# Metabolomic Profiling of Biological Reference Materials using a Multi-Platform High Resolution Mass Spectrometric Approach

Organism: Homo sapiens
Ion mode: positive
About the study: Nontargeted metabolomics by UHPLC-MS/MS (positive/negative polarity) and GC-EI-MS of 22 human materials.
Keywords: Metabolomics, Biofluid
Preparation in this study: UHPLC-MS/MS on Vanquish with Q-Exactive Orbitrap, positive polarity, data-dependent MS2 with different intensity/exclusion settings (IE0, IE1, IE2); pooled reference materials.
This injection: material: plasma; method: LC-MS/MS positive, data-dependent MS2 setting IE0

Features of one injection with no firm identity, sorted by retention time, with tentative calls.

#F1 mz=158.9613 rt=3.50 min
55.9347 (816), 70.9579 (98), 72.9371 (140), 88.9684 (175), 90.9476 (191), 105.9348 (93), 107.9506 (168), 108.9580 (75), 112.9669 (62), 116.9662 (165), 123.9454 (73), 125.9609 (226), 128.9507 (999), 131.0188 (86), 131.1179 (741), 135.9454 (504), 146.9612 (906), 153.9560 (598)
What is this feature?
Reads as inorganic or metal-containing ion. Confidence 0.80.

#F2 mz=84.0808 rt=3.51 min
56.0498 (999, C3H6N+), 74.1073 (178), 84.0809 (785, C5H10N+ precursor)
Best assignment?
Likely formula C5H9N ([M+H]+, ion C5H10N+). This scan alone may not settle the call. Confidence 0.90.
Ranked candidates for C5H9N [M+H]+: Pentanenitrile, CCCCC#N 0.31; 2-Methylbutyronitrile, CCC(C)C#N 0.05; 1-methyl-1-azaspiro[2.2]pentane, CN1CC12CC2 0.03; not listed 0.61

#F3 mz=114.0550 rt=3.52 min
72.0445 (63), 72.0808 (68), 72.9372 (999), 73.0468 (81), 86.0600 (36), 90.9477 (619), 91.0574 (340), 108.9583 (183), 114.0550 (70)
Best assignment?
Ion formula C5H8NO2+; adduct and structure open. May be an in-source fragment. Some main peaks are unassigned, so the spectrum may be mixed.

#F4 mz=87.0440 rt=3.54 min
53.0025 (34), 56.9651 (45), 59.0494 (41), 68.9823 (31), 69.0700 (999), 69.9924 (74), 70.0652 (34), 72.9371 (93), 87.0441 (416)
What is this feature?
Likely formula C4H6O2 ([M+H]+, ion C4H7O2+).

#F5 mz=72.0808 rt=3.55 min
55.0182 (49), 55.0546 (787, C4H7+), 56.0498 (33, C3H6N+), 57.0576 (251), 72.0808 (999, C4H10N+ precursor)
Identity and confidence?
Ion formula C4H10N+; adduct and structure open. Confidence 1.00.

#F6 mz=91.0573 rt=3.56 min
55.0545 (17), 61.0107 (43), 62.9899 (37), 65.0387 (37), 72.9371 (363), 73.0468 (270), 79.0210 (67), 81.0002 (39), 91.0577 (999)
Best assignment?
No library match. No formula scored well. Neutral losses: H2O to 73.0468.

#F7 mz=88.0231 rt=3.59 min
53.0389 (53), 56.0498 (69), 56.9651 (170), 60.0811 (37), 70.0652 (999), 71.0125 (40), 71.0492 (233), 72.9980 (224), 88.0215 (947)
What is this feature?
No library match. No formula scored well. Fragments with one fitting formula: 56.0498 C3H6N+.

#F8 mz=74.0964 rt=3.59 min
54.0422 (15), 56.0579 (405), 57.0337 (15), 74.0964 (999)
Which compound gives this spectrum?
Ion formula C4H12N+; adduct and structure open.
